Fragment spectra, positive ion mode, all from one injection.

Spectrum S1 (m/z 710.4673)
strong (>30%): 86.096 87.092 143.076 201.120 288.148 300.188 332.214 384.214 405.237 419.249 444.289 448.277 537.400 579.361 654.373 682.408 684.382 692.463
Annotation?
By mass alone: 87.092 C4H11N2+, 86.096 C5H12N+. No confident formula. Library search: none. Retention time: 2.6 min.

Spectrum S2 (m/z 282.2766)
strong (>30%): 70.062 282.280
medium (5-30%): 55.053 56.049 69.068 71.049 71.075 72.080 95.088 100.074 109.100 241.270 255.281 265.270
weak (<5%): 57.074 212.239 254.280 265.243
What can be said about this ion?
Ion formula probably C18H36NO+. This scan alone may not settle the call. Retention time: 3.0 min.

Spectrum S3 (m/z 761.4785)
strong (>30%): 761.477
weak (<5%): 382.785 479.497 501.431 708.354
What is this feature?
Ion formula C41H70NaO11+; adduct and structure open. This ion alone may not settle the call. Retention time: 3.1 min.

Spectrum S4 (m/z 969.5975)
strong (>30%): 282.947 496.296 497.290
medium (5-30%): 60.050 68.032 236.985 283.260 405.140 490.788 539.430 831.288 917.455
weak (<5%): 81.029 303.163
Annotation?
Ion C56H88N2NaO6P2+, likely [2M+Na]+ of C28H44NO3P; structure open. This ion alone may not settle the call. Retention time: 3.0 min.
Peak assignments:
- 283.260 C18H35O2+

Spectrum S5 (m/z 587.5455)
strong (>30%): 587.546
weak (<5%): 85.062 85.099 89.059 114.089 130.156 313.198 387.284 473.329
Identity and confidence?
Ion formula C36H72N2NaO2+; adduct and structure open. This ion alone may not settle the call. Retention time: 3.0 min.

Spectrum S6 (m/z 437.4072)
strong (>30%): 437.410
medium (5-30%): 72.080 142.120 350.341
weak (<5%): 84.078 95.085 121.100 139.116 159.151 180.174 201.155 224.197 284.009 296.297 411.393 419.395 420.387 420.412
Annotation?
Ion formula probably C27H53N2O2+. Retention time: 2.8 min.
Peak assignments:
- 72.080 C4H10N+
- 95.085 C7H11+
- 121.100 C9H13+
- 180.174 C12H22N+
- 296.297 C19H38NO+
- 350.341 C23H44NO+ (loss of C4H9NO)
- 411.393 C25H51N2O2+ (loss of C2H2)
- 419.395 C27H51N2O+ (loss of H2O)
- 420.387 C27H50NO2+ (loss of NH3)
- 437.410 C27H53N2O2+ precursor

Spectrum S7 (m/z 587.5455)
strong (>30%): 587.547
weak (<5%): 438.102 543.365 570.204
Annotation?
Ion formula C36H72N2NaO2+; adduct and structure open. This ion alone may not settle the call. Retention time: 3.0 min.

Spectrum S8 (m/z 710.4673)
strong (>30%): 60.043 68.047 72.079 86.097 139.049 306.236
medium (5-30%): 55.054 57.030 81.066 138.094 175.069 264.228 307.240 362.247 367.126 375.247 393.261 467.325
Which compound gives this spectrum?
By mass alone: 86.097 C5H12N+, 60.043 C2H6NO+, 55.054 C4H7+. No confident formula. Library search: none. Retention time: 2.6 min.

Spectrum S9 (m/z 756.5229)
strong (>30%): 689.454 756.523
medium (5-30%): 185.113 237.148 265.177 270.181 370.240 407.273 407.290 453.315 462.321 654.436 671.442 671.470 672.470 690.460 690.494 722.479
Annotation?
Ion formula probably C41H75NO9P+. This scan alone may not settle the call. Retention time: 3.1 min.
Peak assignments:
- 237.148 C14H21O3+
- 265.177 C16H25O3+
- 270.181 C11H29NO4P+
- 462.321 C27H44NO5+
- 671.442 C40H64O6P+ (loss of CH11NO3)
- 672.470 C40H67NO5P+ (loss of CH8O4)
- 689.454 C40H66O7P+ (loss of CH9NO2)
- 722.479 C40H69NO8P+ (loss of CH6O)
- 756.523 C41H75NO9P+ precursor

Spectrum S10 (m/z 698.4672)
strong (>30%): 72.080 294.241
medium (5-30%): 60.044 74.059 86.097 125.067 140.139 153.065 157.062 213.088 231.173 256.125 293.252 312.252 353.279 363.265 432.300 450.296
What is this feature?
By mass alone: 86.097 C5H12N+, 74.059 C3H8NO+, 72.080 C4H10N+, 60.044 C2H6NO+. No confident formula. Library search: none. Retention time: 2.6 min.

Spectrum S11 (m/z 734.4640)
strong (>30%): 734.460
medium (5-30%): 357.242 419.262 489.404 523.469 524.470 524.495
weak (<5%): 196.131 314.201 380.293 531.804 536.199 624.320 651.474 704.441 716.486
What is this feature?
Ion formula probably C36H65N5NaO9+. This scan alone may not settle the call. Retention time: 2.7 min.
Peak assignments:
- 524.495 C35H62N3+
- 734.460 C36H65N5NaO9+ precursor

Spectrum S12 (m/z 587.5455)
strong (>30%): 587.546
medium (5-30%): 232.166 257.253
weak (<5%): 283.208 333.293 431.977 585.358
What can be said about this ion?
Ion formula C36H72N2NaO2+; adduct and structure open. This ion alone may not settle the call. Retention time: 3.1 min.

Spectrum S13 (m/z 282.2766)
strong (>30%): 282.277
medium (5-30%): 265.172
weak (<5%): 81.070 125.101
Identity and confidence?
Ion formula C18H36NO+; adduct and structure open. This scan alone may not settle the call. Retention time: 3.1 min.

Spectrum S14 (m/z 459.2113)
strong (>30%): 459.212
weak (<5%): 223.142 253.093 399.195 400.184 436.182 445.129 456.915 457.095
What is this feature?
Ion formula probably C27H32NaO5+. This ion alone may not settle the call. Retention time: 2.8 min.

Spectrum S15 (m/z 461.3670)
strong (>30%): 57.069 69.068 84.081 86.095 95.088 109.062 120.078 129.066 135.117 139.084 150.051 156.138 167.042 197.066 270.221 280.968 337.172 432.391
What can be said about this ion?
By mass alone: 135.117 C10H15+, 86.095 C5H12N+, 84.081 C5H10N+, 57.069 C4H9+. No confident formula. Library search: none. Retention time: 2.8 min.

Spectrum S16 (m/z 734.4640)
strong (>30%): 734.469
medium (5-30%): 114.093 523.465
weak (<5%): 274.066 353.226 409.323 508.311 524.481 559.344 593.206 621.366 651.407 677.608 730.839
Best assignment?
Ion formula probably C36H65N5NaO9+. This scan alone may not settle the call. Retention time: 2.7 min.

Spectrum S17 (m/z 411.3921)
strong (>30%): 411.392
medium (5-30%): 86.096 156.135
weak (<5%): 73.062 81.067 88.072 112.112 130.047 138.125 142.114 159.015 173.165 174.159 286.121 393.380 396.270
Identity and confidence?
Precursor loses H2O to 393.380. By mass alone: 174.159 C8H20N3O+, 112.112 C7H14N+, 86.096 C5H12N+. No confident formula. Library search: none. Retention time: 2.6 min.

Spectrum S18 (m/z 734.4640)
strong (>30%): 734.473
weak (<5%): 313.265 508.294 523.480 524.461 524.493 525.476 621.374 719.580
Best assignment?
Ion formula probably C36H65N5NaO9+. This scan alone may not settle the call. Retention time: 2.7 min.
Peak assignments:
- 313.265 C21H33N2+
- 734.473 C36H65N5NaO9+ precursor

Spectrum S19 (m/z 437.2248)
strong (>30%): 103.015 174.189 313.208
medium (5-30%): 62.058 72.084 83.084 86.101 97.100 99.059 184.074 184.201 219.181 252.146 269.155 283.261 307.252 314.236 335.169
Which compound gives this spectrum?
By mass alone: 97.100 C7H13+, 83.084 C6H11+. No confident formula. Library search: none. Retention time: 2.9 min.

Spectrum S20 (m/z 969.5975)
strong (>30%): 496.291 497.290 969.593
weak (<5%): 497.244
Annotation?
Ion formula probably C56H88N2NaO6P2+. This ion alone may not settle the call. Retention time: 3.0 min.

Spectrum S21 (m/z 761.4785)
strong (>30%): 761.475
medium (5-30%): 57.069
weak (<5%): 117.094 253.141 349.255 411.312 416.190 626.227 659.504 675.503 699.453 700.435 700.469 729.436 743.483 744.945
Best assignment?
Ion formula C41H70NaO11+; adduct and structure open. This ion alone may not settle the call. Retention time: 3.1 min.

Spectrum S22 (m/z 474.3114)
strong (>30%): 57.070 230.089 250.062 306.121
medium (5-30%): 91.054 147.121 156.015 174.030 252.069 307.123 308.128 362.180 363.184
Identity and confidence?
Ion C28H45NO3P+, likely [M+H]+ of C28H44NO3P; structure open. Class: Benzene and substituted derivatives. Retention time: 3.0 min.
Possible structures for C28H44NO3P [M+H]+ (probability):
- CC(C)(C)c1ccc(OP(N)(=O)Oc2ccc(C(C)(C)C)cc2C(C)(C)C)c(C(C)(C)C)c1 (in silico): 18%
- none of these: 82%
Peak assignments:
- 57.070 C4H9+
- 91.054 C7H7+
- 174.030 C6H9NO3P+
- 306.121 C16H21NO3P+

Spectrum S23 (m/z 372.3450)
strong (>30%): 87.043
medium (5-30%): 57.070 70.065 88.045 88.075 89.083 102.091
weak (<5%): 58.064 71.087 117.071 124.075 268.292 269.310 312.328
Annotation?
Ion formula probably C22H46NO3+. This scan alone may not settle the call. Retention time: 2.7 min.
Peak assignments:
- 57.070 C4H9+
- 58.064 C3H8N+
- 70.065 C4H8N+
- 87.043 C4H7O2+
- 88.075 C4H10NO+
- 102.091 C5H12NO+
- 124.075 C7H10NO+

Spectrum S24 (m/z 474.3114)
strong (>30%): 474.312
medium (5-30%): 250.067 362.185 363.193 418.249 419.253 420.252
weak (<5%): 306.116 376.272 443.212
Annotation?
Ion formula probably C28H45NO3P+. Retention time: 3.0 min.
Possible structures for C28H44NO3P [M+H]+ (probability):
- CC(C)(C)c1ccc(OP(N)(=O)Oc2ccc(C(C)(C)C)cc2C(C)(C)C)c(C(C)(C)C)c1 (in silico): 13%
- none of these: 87%
Peak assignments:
- 362.185 C20H29NO3P+
- 418.249 C24H37NO3P+ (loss of C4H8)
- 474.312 C28H45NO3P+ precursor

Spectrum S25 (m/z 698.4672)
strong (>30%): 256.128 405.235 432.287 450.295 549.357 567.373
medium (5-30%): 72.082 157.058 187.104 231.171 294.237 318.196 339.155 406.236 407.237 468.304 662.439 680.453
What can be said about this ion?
Precursor loses H2O to 680.453. By mass alone: 72.082 C4H10N+. No confident formula. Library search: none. Retention time: 2.6 min.

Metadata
Species: Antarctic bacteria
MS platform: Agilent QTOF
Preparation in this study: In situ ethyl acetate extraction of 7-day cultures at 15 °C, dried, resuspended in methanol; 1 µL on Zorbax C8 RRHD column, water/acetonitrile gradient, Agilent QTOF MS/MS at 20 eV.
Run details: medium: YES; treatment: sodium nitroprusside (SNP)
Dataset: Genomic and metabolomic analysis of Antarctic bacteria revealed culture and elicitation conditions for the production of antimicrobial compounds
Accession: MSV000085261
